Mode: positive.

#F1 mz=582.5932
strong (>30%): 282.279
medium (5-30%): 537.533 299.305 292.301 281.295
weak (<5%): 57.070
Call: Tentatively N-[2-(hexadecanoylamino)ethyl]octadecanamide, CCCCCCCCCCCCCCCCCC(=O)NCCNC(=O)CCCCCCCCCCCCCCC or a related isomer (C36H72N2O2, [M+NH4]+). tR 255 s.
Possible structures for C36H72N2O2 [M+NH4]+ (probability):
  0.64 N-[2-(hexadecanoylamino)ethyl]octadecanamide, CCCCCCCCCCCCCCCCCC(=O)NCCNC(=O)CCCCCCCCCCCCCCC
  0.36 not listed
Assigned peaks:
  281.295 C18H37N2+
  282.279 C18H36NO+
  299.305 C18H39N2O+
  537.533 C34H69N2O2+ loss of C2H7N

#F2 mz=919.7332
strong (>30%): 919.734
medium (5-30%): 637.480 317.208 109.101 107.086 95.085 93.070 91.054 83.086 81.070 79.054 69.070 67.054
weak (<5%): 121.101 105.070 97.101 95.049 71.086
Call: Best ion formula, uncertain: C57H100NaO7+. tR 326 s.
Assigned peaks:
  67.054 C5H7+
  69.070 C5H9+
  71.086 C5H11+
  79.054 C6H7+
  81.070 C6H9+
  83.086 C6H11+
  91.054 C7H7+
  93.070 C7H9+
  95.049 C6H7O+
  95.085 C7H11+
  97.101 C7H13+
  105.070 C8H9+
  107.086 C8H11+
  109.101 C8H13+
  121.101 C9H13+
  317.208 C18H30NaO3+
  919.734 C57H100NaO7+ (precursor)

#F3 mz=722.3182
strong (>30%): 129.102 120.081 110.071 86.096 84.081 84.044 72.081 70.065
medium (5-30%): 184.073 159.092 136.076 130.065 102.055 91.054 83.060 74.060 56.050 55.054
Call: Small ions: 159.092 C10H11N2+, 136.076 C8H10NO+, 130.065 C9H8N+, 129.102 C6H13N2O+, 120.081 C8H10N+, 110.071 C5H8N3+, 102.055 C4H8NO2+, 91.054 C7H7+, 86.096 C5H12N+, 84.081 C5H10N+, 84.044 C4H6NO+, 83.060 C4H7N2+, 74.060 C3H8NO+, 72.081 C4H10N+, 70.065 C4H8N+, 56.050 C3H6N+, 55.054 C4H7+. No formula scored well. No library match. tR 347 s.

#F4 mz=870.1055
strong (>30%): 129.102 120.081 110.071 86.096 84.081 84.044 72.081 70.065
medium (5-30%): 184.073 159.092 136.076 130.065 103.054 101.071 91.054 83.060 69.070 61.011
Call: Small ions: 159.092 C10H11N2+, 136.076 C8H10NO+, 130.065 C9H8N+, 129.102 C6H13N2O+, 120.081 C8H10N+, 110.071 C5H8N3+, 103.054 C8H7+, 101.071 C4H9N2O+, 91.054 C7H7+, 86.096 C5H12N+, 84.081 C5H10N+, 84.044 C4H6NO+, 83.060 C4H7N2+, 72.081 C4H10N+, 70.065 C4H8N+, 69.070 C5H9+. No formula scored well. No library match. tR 349 s.

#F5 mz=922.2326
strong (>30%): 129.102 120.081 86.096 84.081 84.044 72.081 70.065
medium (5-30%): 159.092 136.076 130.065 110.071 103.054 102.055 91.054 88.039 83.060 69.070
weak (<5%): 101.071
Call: Small ions: 159.092 C10H11N2+, 136.076 C8H10NO+, 130.065 C9H8N+, 129.102 C6H13N2O+, 120.081 C8H10N+, 110.071 C5H8N3+, 103.054 C8H7+, 102.055 C4H8NO2+, 91.054 C7H7+, 88.039 C3H6NO2+, 86.096 C5H12N+, 84.081 C5H10N+, 84.044 C4H6NO+, 83.060 C4H7N2+, 72.081 C4H10N+, 70.065 C4H8N+, 69.070 C5H9+. No formula scored well. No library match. tR 357 s.

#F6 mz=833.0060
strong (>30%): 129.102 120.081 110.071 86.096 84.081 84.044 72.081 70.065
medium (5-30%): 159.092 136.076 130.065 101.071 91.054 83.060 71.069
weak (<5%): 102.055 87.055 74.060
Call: Small ions: 159.092 C10H11N2+, 136.076 C8H10NO+, 130.065 C9H8N+, 129.102 C6H13N2O+, 120.081 C8H10N+, 110.071 C5H8N3+, 101.071 C4H9N2O+, 91.054 C7H7+, 86.096 C5H12N+, 84.081 C5H10N+, 84.044 C4H6NO+, 83.060 C4H7N2+, 72.081 C4H10N+, 70.065 C4H8N+. No formula scored well. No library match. tR 358 s.

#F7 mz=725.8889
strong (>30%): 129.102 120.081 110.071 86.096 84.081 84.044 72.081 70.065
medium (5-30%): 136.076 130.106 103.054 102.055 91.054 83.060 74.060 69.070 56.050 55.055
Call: Small ions: 136.076 C8H10NO+, 120.081 C8H10N+, 110.071 C5H8N3+, 103.054 C8H7+, 102.055 C4H8NO2+, 91.054 C7H7+, 86.096 C5H12N+, 84.081 C5H10N+, 84.044 C4H6NO+, 83.060 C4H7N2+, 74.060 C3H8NO+, 72.081 C4H10N+, 70.065 C4H8N+, 69.070 C5H9+, 56.050 C3H6N+, 55.055 C4H7+. No formula scored well. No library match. tR 360 s.

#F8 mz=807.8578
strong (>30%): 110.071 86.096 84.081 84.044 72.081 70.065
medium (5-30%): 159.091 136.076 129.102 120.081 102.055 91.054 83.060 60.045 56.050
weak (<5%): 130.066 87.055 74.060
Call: Small ions: 159.091 C10H11N2+, 136.076 C8H10NO+, 129.102 C6H13N2O+, 120.081 C8H10N+, 110.071 C5H8N3+, 102.055 C4H8NO2+, 91.054 C7H7+, 86.096 C5H12N+, 84.081 C5H10N+, 84.044 C4H6NO+, 83.060 C4H7N2+, 72.081 C4H10N+, 70.065 C4H8N+, 60.045 C2H6NO+, 56.050 C3H6N+. No formula scored well. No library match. tR 363 s.

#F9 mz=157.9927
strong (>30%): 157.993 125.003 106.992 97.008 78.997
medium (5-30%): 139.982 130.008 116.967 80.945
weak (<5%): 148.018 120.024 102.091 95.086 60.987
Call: Reads as inorganic or metal-containing ion. A better scan would help confirm this. tR 386 s.

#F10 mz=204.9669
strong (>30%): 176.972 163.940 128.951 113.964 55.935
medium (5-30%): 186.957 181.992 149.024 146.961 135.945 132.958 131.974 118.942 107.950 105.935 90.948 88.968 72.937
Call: Reads as inorganic or metal-containing ion. tR 395 s.

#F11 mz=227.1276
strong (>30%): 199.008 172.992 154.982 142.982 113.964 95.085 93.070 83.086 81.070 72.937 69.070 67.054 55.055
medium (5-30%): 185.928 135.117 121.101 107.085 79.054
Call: Best ion formula, uncertain: C12H19O4+. tR 417 s.
Assigned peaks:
  55.055 C4H7+
  67.054 C5H7+
  69.070 C5H9+
  79.054 C6H7+
  81.070 C6H9+
  83.086 C6H11+
  93.070 C7H9+
  95.085 C7H11+
  107.085 C8H11+
  121.101 C9H13+
  135.117 C10H15+ loss of C2H4O4

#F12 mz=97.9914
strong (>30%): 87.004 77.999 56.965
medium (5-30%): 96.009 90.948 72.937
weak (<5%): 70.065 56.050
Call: Probably not a sample metabolite as such: magnesium adduct ion, MgC2H4NS+. tR 450 s.

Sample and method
Sample origin: Mus musculus
Mass spectrometer: Q Exactive
Preparation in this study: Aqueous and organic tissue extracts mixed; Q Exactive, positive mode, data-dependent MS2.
Run details: method: Q Exactive, positive mode, ddMS2; material: oesophagus tissue; extract: aqueous and organic extracts mixed
Study: Mice GIMap Oesophagus Positive
